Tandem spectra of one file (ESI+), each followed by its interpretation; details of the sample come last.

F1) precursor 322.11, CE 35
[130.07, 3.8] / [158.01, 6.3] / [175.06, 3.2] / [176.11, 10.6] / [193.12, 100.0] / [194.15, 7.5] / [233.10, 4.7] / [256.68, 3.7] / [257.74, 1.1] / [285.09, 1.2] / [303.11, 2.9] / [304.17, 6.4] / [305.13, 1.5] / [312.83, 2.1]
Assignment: Ion formula probably C11H20N3O6S+. The call may need more than this one scan. Elutes at 682 s.

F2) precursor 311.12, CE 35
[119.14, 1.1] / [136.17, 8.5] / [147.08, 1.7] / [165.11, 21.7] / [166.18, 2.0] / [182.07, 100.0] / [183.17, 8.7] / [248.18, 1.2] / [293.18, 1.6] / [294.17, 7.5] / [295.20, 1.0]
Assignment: [M+H]+ of C14H18N2O6; best candidate, uncertain: Glutamyltyrosine, NC(CCC(=O)NC(Cc1ccc(O)cc1)C(=O)O)C(=O)O. The call may need more than this one scan. Elutes at 842 s.
Possible structures for C14H18N2O6 [M+H]+ (probability): Glutamyltyrosine, NC(CCC(=O)NC(Cc1ccc(O)cc1)C(=O)O)C(=O)O (0.63); other (0.37)

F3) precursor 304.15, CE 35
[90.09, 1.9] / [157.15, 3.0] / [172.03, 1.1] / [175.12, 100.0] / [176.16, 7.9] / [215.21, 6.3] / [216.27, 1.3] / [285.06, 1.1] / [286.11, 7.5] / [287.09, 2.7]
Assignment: Ion formula probably C12H22N3O6+. The call may need more than this one scan. Elutes at 705 s.

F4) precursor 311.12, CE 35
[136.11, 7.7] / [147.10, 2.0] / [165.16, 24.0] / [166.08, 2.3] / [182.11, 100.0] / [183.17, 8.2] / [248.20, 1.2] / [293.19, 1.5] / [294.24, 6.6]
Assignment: Ion formula probably C14H19N2O6+. The call may need more than this one scan. Elutes at 840 s.

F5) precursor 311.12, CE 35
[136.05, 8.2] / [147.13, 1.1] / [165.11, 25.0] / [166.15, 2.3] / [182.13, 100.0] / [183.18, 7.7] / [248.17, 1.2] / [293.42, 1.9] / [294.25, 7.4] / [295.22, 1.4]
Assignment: Ion formula probably C14H19N2O6+. The call may need more than this one scan. Elutes at 849 s.

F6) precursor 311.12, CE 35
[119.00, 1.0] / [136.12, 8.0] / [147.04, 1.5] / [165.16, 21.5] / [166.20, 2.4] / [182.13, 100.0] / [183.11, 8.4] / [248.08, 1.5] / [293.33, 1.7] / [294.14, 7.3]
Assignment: Ion formula probably C14H19N2O6+. The call may need more than this one scan. Elutes at 832 s.

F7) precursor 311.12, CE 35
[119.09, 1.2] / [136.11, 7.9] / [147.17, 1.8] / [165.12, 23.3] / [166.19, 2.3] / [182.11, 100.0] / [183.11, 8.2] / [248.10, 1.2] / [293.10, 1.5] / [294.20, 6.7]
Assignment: [M+H]+ of C14H18N2O6; best candidate, uncertain: Glutamyltyrosine, NC(CCC(=O)NC(Cc1ccc(O)cc1)C(=O)O)C(=O)O. The call may need more than this one scan. Elutes at 852 s.
Possible structures for C14H18N2O6 [M+H]+ (probability): Glutamyltyrosine, NC(CCC(=O)NC(Cc1ccc(O)cc1)C(=O)O)C(=O)O (0.62); other (0.38)

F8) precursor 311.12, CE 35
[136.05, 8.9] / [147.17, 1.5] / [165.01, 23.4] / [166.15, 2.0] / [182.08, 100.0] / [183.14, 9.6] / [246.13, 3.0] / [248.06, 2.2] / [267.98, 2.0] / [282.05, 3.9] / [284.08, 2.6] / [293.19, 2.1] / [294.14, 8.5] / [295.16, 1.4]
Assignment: Ion formula probably C14H19N2O6+. The call may need more than this one scan. Elutes at 857 s.

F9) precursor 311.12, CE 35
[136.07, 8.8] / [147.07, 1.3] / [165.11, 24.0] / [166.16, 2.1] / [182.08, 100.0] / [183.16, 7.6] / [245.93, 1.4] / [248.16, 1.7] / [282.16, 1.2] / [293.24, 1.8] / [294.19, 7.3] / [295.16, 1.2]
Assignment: [M+H]+ of C14H18N2O6; best candidate, uncertain: Glutamyltyrosine, NC(CCC(=O)NC(Cc1ccc(O)cc1)C(=O)O)C(=O)O. The call may need more than this one scan. Elutes at 829 s.
Possible structures for C14H18N2O6 [M+H]+ (probability): Glutamyltyrosine, NC(CCC(=O)NC(Cc1ccc(O)cc1)C(=O)O)C(=O)O (0.61); other (0.39)

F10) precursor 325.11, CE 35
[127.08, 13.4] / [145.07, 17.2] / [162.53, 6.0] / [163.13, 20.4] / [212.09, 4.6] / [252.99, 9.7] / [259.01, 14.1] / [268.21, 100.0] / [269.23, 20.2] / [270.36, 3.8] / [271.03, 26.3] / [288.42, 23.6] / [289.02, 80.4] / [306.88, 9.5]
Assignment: Ion formula probably C12H21O10+. The call may need more than this one scan. Elutes at 405 s.

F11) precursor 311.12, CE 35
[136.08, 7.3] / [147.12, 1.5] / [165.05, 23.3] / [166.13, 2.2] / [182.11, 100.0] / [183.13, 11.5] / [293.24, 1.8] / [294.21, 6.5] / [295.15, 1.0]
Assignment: Ion formula probably C14H19N2O6+. The call may need more than this one scan. Elutes at 845 s.

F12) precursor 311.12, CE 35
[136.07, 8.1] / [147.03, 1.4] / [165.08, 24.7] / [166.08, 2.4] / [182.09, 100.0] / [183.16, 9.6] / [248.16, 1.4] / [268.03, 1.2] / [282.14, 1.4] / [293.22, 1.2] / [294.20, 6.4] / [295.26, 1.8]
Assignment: [M+H]+ of C14H18N2O6; best candidate, uncertain: Glutamyltyrosine, NC(CCC(=O)NC(Cc1ccc(O)cc1)C(=O)O)C(=O)O. The call may need more than this one scan. Elutes at 854 s.
Possible structures for C14H18N2O6 [M+H]+ (probability): Glutamyltyrosine, NC(CCC(=O)NC(Cc1ccc(O)cc1)C(=O)O)C(=O)O (0.59); other (0.41)

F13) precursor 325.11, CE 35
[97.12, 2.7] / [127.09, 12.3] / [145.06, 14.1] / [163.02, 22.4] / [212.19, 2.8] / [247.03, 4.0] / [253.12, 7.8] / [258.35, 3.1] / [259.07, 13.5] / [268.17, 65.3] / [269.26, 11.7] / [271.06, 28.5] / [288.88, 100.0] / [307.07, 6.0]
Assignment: Ion formula probably C12H21O10+. The call may need more than this one scan. Elutes at 403 s.

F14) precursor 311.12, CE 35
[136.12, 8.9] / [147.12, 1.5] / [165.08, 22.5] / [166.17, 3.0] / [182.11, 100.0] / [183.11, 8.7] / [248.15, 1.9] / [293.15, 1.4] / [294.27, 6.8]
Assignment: Ion formula probably C14H19N2O6+. The call may need more than this one scan. Elutes at 837 s.

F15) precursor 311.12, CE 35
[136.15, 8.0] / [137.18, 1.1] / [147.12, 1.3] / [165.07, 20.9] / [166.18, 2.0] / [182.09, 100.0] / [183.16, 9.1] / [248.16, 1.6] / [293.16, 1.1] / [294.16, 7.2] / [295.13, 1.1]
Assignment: [M+H]+ of C14H18N2O6; best candidate, uncertain: Glutamyltyrosine, NC(CCC(=O)NC(Cc1ccc(O)cc1)C(=O)O)C(=O)O. The call may need more than this one scan. Elutes at 835 s.
Possible structures for C14H18N2O6 [M+H]+ (probability): Glutamyltyrosine, NC(CCC(=O)NC(Cc1ccc(O)cc1)C(=O)O)C(=O)O (0.64); other (0.36)

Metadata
Source given for the study: Glycine max
Instrument: LTQ-FT (Thermo Fisher Scientific)
Sample: cultivar: Koitozairai; organism: Glycine max; tissue: green seed
Study: Comparison of seed metabolites among soybean varieties
